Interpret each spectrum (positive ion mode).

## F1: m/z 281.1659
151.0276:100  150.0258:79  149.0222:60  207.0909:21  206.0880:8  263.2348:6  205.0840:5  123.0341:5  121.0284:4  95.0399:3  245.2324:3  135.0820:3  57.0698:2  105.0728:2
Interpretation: Ion formula probably C16H23O4+. What was isolated is the M+2 isotope of that ion. It comes off at 1.2 min.

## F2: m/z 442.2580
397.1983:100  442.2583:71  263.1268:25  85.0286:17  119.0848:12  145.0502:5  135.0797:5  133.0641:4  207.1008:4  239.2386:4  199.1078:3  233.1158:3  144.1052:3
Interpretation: Ion formula probably C26H36NO5+. Another ion of the same compound would help confirm this. It comes off at 1.2 min.

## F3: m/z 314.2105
119.0855:100 [C9H11+]  314.2103:21 [C20H28NO2+ (precursor)]  279.1749:17 [C20H23O+ (loss of H2O + NH3)]  249.1640:11 [C19H21+ (loss of CH7NO2)]  297.2447:7  261.1596:6  279.2300:5  91.0555:4  191.1046:3  161.0947:3  149.0259:3
Interpretation: Likely formula C20H24O2 ([M+NH4]+, ion C20H28NO2+). Estimated probability 0.79. It comes off at 1.3 min.

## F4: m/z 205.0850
149.0237:100 [C8H5O3+ (loss of C4H8)]  121.0298:12  145.0082:7  93.0355:4  145.0553:4  103.0044:4  170.0809:4  170.0919:4  128.0581:3  121.1036:3  65.0386:3  187.1093:2  145.0155:2
Interpretation: [M+H-H2O]+ of C12H14O4; best candidate, uncertain: Monobutyl phthalate, CCCCOC(=O)c1ccccc1C(=O)O. This scan alone may not settle the call. Estimated probability 0.53. It comes off at 1.1 min.
Ranked candidates for C12H14O4 [M+H-H2O]+: Monobutyl phthalate, CCCCOC(=O)c1ccccc1C(=O)O, p=53% | none of these, p=47%

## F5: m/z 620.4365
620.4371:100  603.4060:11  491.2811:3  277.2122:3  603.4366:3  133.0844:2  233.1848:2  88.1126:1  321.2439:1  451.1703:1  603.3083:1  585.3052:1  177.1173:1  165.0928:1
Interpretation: Ion formula C32H62NO10+; adduct and structure open. This scan alone may not settle the call. It comes off at 1.2 min.

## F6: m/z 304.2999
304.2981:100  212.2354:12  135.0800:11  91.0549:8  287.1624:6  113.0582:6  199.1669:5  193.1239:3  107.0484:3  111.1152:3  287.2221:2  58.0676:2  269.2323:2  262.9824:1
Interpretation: Ion formula probably C21H38N+. It comes off at 1.2 min.

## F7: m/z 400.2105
88.1126:100  233.1164:84 [C14H17O3+]  133.0654:74 [C9H9O+]  187.1105:53  383.1896:29  159.1167:24 [C12H15+]  337.1837:22  119.0851:20 [C9H11+]  300.1687:15  169.1000:12  299.1590:11  199.0726:8  85.0291:6 [C4H5O2+]  157.1022:6
Interpretation: Ion formula C23H30NO5+; adduct and structure open. This scan alone may not settle the call. Estimated probability 0.97. It comes off at 1.1 min.

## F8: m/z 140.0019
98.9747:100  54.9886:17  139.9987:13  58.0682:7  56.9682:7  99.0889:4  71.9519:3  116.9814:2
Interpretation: Reads as inorganic or metal-containing ion. Estimated probability 0.80. It comes off at 1.2 min.

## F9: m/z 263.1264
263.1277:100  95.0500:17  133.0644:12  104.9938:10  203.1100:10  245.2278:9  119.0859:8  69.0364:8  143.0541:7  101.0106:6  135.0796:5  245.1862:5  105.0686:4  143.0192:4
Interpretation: Ion formula C15H19O4+; adduct and structure open. This scan alone may not settle the call. It comes off at 1.1 min.

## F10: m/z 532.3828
532.3834:100 [C28H54NO8+ (precursor)]  515.3573:34 [C28H51O8+ (loss of NH3)]  403.2355:12  277.2151:6 [C18H29O2+]  133.0851:5  452.4098:4  473.2027:3  209.1113:3  233.1894:3 [C16H25O+]  489.2514:3  88.1123:2  211.1284:2  321.2415:2  121.0639:2 [C8H9O+]
Interpretation: Likely CC(C)(C)CC(C)(C)c1ccc(OCCOCCOCCOCCOCCOCCOCCO)cc1 (C28H50O8, [M+NH4]+). Likely class: Benzene and substituted derivatives. Estimated probability 0.71. It comes off at 1.2 min.
Ranked candidates for C28H50O8 [M+NH4]+: CC(C)(C)CC(C)(C)c1ccc(OCCOCCOCCOCCOCCOCCOCCO)cc1, p=71% | CCCCCC(C)(C)c1ccc(OCCOCCOCCOCCOCCOCCOCCO)cc1, p=3% | none of these, p=26%

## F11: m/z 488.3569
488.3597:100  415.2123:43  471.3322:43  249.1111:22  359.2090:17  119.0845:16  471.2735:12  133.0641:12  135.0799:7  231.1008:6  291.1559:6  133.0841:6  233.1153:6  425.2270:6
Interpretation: Ion formula probably C26H50NO7+. This scan alone may not settle the call. It comes off at 1.2 min.

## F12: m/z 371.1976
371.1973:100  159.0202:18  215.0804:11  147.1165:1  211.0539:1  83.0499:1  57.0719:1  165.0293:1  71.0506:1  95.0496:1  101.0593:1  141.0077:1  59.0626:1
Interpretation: Reads as metal adduct ion. Estimated probability 0.51. It comes off at 1.3 min.

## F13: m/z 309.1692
133.0648:100 [C9H9O+]  231.0997:89  249.1115:51 [C14H17O4+ (loss of C3H8O)]  309.1715:36 [C17H25O5+ (precursor)]  159.1188:17  187.1115:12 [C13H15O+]  291.1584:9 [C17H23O4+ (loss of H2O)]  141.0926:7  131.0846:7 [C10H11+]  105.0720:5  172.0923:5  201.0890:4  292.2274:4  292.2553:4
Interpretation: Ion formula probably C17H25O5+. This scan alone may not settle the call. Estimated probability 0.73. It comes off at 1.3 min.

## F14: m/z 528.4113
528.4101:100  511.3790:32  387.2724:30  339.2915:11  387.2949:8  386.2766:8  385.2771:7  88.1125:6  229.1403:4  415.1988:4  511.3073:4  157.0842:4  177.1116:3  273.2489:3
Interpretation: Ion formula probably C26H58NO9+. This scan alone may not settle the call. It comes off at 1.2 min.

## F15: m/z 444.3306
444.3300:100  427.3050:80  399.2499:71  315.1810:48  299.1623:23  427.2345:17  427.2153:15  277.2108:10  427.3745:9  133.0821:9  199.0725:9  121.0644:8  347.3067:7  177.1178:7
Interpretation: Ion formula C24H46NO6+; adduct and structure open. This scan alone may not settle the call. It comes off at 1.3 min.

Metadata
Sample origin: Mus musculus
Treatment: control diet
Strain: C57BL/6
Material: sciatic nerve
Time: 16 weeks of age
Dataset: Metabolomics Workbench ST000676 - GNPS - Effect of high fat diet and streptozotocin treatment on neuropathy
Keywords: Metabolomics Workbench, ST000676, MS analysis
